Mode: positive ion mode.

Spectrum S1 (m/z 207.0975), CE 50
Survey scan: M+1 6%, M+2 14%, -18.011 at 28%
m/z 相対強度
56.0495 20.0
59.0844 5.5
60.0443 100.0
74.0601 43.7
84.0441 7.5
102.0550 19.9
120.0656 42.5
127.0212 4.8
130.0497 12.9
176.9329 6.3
Tentatively Serinylthreonine, CC(O)C(NC(=O)C(N)CO)C(=O)O or a related isomer (C7H14N2O5, [M+H]+). Elutes at 11.4 min.
Structure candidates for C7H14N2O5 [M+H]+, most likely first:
- 0.70 Serinylthreonine, CC(O)C(NC(=O)C(N)CO)C(=O)O
- 0.30 none of these
Fragment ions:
- 56.0495 C3H6N+
- 60.0443 C2H6NO+
- 74.0601 C3H8NO+
- 84.0441 C4H6NO+
- 102.0550 C4H8NO2+
- 120.0656 C4H10NO3+
- 130.0497 C5H8NO3+

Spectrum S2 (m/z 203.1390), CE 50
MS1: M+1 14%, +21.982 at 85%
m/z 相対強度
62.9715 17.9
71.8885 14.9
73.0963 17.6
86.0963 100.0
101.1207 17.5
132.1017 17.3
C9H19N2O3+; most likely C9H18N2O3 as [M+H]+. No structure assigned. Elutes at 11.4 min.
Structure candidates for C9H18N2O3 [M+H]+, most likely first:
- 0.27 Ala-Ile, CCC(C)C(NC(=O)C(C)N)C(=O)O
- 0.07 Ala-Leu, CC(C)CC(NC(=O)C(C)N)C(=O)O
- 0.03 Leu-ala, CC(C)CC(N)C(=O)NC(C)C(=O)O
- 0.63 none of these
Fragment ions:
- 86.0963 C5H12N+
- 132.1017 C6H14NO2+

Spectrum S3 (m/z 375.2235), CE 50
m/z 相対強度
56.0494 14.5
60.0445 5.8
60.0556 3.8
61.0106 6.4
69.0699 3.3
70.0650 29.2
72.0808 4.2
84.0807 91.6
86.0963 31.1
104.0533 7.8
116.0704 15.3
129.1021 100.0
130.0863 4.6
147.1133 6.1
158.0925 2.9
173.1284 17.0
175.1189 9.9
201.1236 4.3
C16H31N4O6+; most likely C16H30N4O6 as [M+H]+. No structure assigned. The spectrum may be mixed. Elutes at 11.4 min.
Structure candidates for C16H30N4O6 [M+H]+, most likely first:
- 0.24 isoleucylaspartyllysine, CCC(C)C(N)C(=O)NC(CC(=O)O)C(=O)NC(CCCCN)C(=O)O
- 0.07 leucylaspartyllysine, CC(C)CC(N)C(=O)NC(CC(=O)O)C(=O)NC(CCCCN)C(=O)O
- 0.69 none of these
Fragment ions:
- 56.0494 C3H6N+
- 60.0445 C2H6NO+
- 70.0650 C4H8N+
- 72.0808 C4H10N+
- 84.0807 C5H10N+
- 86.0963 C5H12N+
- 116.0704 C5H10NO2+
- 129.1021 C6H13N2O+
- 130.0863 C6H12NO2+
- 147.1133 C6H15N2O2+
- 173.1284 C8H17N2O2+
- 175.1189 C6H15N4O2+
- 201.1236 C9H17N2O3+

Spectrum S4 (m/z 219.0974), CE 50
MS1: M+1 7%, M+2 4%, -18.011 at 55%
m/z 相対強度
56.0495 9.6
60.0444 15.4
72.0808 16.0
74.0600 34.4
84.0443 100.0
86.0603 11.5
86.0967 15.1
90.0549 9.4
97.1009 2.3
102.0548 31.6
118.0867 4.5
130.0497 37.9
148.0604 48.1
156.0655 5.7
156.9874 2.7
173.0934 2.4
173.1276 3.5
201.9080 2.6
Tentatively Alanine glutamate, CC(N)C(=O)NC(CCC(=O)O)C(=O)O or a related isomer (C8H14N2O5, [M+H]+). Elutes at 11.3 min.
Structure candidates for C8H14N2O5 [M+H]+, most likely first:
- 0.68 Alanine glutamate, CC(N)C(=O)NC(CCC(=O)O)C(=O)O
- 0.32 none of these
Fragment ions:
- 56.0495 C3H6N+
- 60.0444 C2H6NO+
- 72.0808 C4H10N+
- 74.0600 C3H8NO+
- 84.0443 C4H6NO+
- 86.0603 C4H8NO+
- 86.0967 C5H12N+
- 90.0549 C3H8NO2+
- 102.0548 C4H8NO2+
- 118.0867 C5H12NO2+
- 130.0497 C5H8NO3+
- 148.0604 C5H10NO4+
- 156.0655 C7H10NO3+

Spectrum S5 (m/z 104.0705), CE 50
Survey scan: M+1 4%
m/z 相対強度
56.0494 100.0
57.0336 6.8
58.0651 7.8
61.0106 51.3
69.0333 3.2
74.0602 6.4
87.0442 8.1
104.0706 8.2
C4H10NO2+; most likely C4H9NO2 as [M+H]+. No structure assigned. Elutes at 11.4 min.
Structure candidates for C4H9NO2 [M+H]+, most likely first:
- 0.11 (3-aminooxetan-3-yl)methanol, NC1(CO)COC1
- 0.89 none of these
Fragment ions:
- 56.0494 C3H6N+
- 57.0336 C3H5O+
- 58.0651 C3H8N+
- 74.0602 C3H8NO+
- 87.0442 C4H7O2+
- 104.0706 C4H10NO2+ precursor

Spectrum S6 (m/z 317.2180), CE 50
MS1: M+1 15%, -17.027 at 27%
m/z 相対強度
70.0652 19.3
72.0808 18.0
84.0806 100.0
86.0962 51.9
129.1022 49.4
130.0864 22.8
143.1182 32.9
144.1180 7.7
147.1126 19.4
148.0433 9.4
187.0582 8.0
Tentatively glycylisoleucyllysine, CCC(C)C(NC(=O)CN)C(=O)NC(CCCCN)C(=O)O or a related isomer (C14H28N4O4, [M+H]+). Elutes at 11.4 min.
Structure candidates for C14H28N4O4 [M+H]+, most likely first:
- 0.09 glycylisoleucyllysine, CCC(C)C(NC(=O)CN)C(=O)NC(CCCCN)C(=O)O
- 0.04 glycylleucyllysine, CC(C)CC(NC(=O)CN)C(=O)NC(CCCCN)C(=O)O
- 0.87 none of these
Fragment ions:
- 70.0652 C4H8N+
- 72.0808 C4H10N+
- 84.0806 C5H10N+
- 86.0962 C5H12N+
- 129.1022 C6H13N2O+
- 130.0864 C6H12NO2+
- 143.1182 C7H15N2O+
- 147.1126 C6H15N2O2+

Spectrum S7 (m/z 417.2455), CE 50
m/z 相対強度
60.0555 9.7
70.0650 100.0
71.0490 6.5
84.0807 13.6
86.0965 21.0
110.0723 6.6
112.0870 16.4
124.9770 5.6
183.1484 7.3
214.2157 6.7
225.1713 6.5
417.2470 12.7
Tentatively Arg-Ile-Glu, CCC(C)C(NC(=O)C(N)CCCN=C(N)N)C(=O)NC(CCC(=O)O)C(=O)O or a related isomer (C17H32N6O6, [M+H]+). Elutes at 11.4 min.
Fragment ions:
- 70.0650 C4H8N+
- 71.0490 C4H7O+
- 84.0807 C5H10N+
- 86.0965 C5H12N+
- 112.0870 C5H10N3+
- 183.1484 C10H19N2O+
- 214.2157 C13H28NO+
- 225.1713 C11H21N4O+
- 417.2470 C17H33N6O6+ precursor

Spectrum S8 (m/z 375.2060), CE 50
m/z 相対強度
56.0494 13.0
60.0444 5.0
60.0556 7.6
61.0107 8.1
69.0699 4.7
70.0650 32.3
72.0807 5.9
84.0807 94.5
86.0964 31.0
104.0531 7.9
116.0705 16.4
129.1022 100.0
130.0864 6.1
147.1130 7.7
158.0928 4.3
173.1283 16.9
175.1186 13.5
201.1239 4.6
C16H31N4O4S+; most likely C16H30N4O4S as [M+H]+. No structure assigned. Likely class: Carboxylic acids and derivatives. A better scan would help confirm this. The spectrum may be mixed. Elutes at 11.4 min.
Structure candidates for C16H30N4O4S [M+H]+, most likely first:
- 0.39 Met-Lys-Pro, CSCCC(N)C(=O)NC(CCCCN)C(=O)N1CCCC1C(=O)O
- 0.61 none of these
Fragment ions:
- 56.0494 C3H6N+
- 60.0444 C2H6NO+
- 61.0107 C2H5S+
- 69.0699 C5H9+
- 70.0650 C4H8N+
- 72.0807 C4H10N+
- 84.0807 C5H10N+
- 86.0964 C5H12N+
- 104.0531 C4H10NS+
- 116.0705 C5H10NO2+
- 129.1022 C6H13N2O+
- 130.0864 C6H12NO2+
- 147.1130 C6H15N2O2+
- 158.0928 C6H12N3O2+
- 173.1283 C8H17N2O2+
- 175.1186 C6H15N4O2+
- 201.1239 C9H17N2O3+

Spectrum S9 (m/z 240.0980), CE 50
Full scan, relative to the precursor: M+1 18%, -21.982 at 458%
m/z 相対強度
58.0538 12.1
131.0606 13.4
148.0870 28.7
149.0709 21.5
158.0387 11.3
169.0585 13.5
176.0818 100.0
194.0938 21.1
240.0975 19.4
C10H14N3O4+; most likely C10H13N3O4 as [M+H]+. No structure assigned. A better scan would help confirm this. Elutes at 11.4 min.
Fragment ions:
- 131.0606 C8H7N2+
- 148.0870 C8H10N3+
- 149.0709 C8H9N2O+
- 176.0818 C9H10N3O+
- 240.0975 C10H14N3O4+ precursor

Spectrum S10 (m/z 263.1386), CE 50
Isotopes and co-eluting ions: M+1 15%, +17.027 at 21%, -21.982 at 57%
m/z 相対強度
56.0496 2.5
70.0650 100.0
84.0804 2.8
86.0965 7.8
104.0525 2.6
Composition C14H19N2O3+; not identified further. A better scan would help confirm this. Elutes at 11.4 min.
Fragment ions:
- 70.0650 C4H8N+
- 86.0965 C5H12N+

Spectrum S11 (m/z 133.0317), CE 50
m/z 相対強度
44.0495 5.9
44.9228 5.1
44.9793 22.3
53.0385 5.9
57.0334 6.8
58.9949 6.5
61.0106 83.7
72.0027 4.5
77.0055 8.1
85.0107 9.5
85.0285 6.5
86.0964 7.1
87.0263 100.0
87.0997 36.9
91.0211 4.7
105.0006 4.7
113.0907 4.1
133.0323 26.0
C5H9O2S+; most likely C5H8O2S as [M+H]+. No structure assigned. The spectrum may be mixed. Elutes at 11.3 min.
Structure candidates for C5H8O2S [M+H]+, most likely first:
- 0.19 3-methylsulfanyloxolan-2-one, CSC1CCOC1=O
- 0.81 none of these
Fragment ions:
- 44.9793 CHS+
- 53.0385 C4H5+
- 57.0334 C3H5O+
- 58.9949 C2H3S+
- 61.0106 C2H5S+
- 77.0055 C2H5OS+
- 85.0107 C4H5S+
- 85.0285 C4H5O2+
- 87.0263 C4H7S+
- 91.0211 C3H7OS+
- 105.0006 C3H5O2S+
- 133.0323 C5H9O2S+ precursor

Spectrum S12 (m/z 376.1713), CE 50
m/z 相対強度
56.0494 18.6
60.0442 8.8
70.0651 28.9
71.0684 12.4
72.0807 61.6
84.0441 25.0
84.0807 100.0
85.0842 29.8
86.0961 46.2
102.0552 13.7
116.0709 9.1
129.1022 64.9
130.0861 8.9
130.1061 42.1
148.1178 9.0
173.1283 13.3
C15H26N3O8+; most likely C15H25N3O8 as [M+H]+. No structure assigned. The spectrum may be mixed. Elutes at 11.4 min.
Fragment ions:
- 56.0494 C3H6N+
- 60.0442 C2H6NO+
- 70.0651 C4H8N+
- 72.0807 C4H10N+
- 84.0441 C4H6NO+
- 84.0807 C5H10N+
- 86.0961 C5H12N+
- 102.0552 C4H8NO2+
- 116.0709 C5H10NO2+
- 129.1022 C6H13N2O+
- 130.0861 C6H12NO2+
- 173.1283 C8H17N2O2+

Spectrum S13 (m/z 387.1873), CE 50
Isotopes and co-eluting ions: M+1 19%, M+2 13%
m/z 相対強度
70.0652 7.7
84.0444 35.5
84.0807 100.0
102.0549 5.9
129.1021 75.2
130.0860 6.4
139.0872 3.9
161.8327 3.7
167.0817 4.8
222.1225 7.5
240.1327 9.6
C16H27N4O7+; most likely C16H28N4O8 as [M+H-H2O]+. No structure assigned. Elutes at 11.3 min.
Structure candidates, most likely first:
- 0.07 NCCCCC(NC(=O)C1CCC(=O)N1)C(=O)NC(CCC(=O)O)C(=O)O as [M+H]+ (in silico)
- 0.04 PyroGlu-Glu-Lys, NCCCCC(NC(=O)C(CCC(=O)O)NC(=O)C1CCC(=O)N1)C(=O)O as [M+H]+
- 0.03 Glu-Lys-Glu, NCCCCC(NC(=O)C(N)CCC(=O)O)C(=O)NC(CCC(=O)O)C(=O)O as [M+H-H2O]+
- 0.86 none of these
Fragment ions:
- 70.0652 C4H8N+
- 84.0444 C4H6NO+
- 84.0807 C5H10N+
- 102.0549 C4H8NO2+
- 129.1021 C6H13N2O+
- 130.0860 C6H12NO2+
- 167.0817 C8H11N2O2+

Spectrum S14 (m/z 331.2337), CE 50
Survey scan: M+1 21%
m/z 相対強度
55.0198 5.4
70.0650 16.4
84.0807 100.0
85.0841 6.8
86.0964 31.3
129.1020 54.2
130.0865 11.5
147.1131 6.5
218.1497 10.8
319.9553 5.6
Tentatively Lys-Leu-Ala, CC(C)CC(NC(=O)C(N)CCCCN)C(=O)NC(C)C(=O)O or a related isomer (C15H30N4O4, [M+H]+). Elutes at 11.4 min.
Structure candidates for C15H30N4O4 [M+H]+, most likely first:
- 0.18 Lys-Ile-Ala, CCC(C)C(NC(=O)C(N)CCCCN)C(=O)NC(C)C(=O)O
- 0.04 Lys-Leu-Ala, CC(C)CC(NC(=O)C(N)CCCCN)C(=O)NC(C)C(=O)O
- 0.78 none of these
Fragment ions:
- 70.0650 C4H8N+
- 84.0807 C5H10N+
- 86.0964 C5H12N+
- 129.1020 C6H13N2O+
- 130.0865 C6H12NO2+
- 147.1131 C6H15N2O2+
- 218.1497 C9H20N3O3+

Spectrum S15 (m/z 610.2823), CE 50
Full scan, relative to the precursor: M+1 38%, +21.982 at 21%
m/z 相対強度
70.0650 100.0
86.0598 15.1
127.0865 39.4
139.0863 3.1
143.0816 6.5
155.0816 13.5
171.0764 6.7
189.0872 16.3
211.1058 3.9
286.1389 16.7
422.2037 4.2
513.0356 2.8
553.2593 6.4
Tentatively NCC(=O)N1CCCC1C(=O)N1CC(O)CC1C(=O)NCC(=O)N1CCCC1C(=O)N1CC(O)CC1C(=O)NCC(=O)O or a related isomer (C26H39N7O10, [M+H]+). Elutes at 11.4 min.
Structure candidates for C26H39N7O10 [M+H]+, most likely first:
- 0.56 NCC(=O)N1CCCC1C(=O)N1CC(O)CC1C(=O)NCC(=O)N1CCCC1C(=O)N1CC(O)CC1C(=O)NCC(=O)O
- 0.44 none of these
Fragment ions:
- 70.0650 C4H8N+
- 86.0598 C4H8NO+
- 127.0865 C6H11N2O+
- 143.0816 C6H11N2O2+
- 155.0816 C7H11N2O2+
- 171.0764 C7H11N2O3+
- 189.0872 C7H13N2O4+
- 286.1389 C12H20N3O5+
- 422.2037 C19H28N5O6+

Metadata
Organism or sample type: Escherichia coli
Instrument: Thermo Orbitrap Exploris 240
Run details: time: 4 h; strain: clinical isolate; material: culture supernatant; dose: 4x MIC
Dataset: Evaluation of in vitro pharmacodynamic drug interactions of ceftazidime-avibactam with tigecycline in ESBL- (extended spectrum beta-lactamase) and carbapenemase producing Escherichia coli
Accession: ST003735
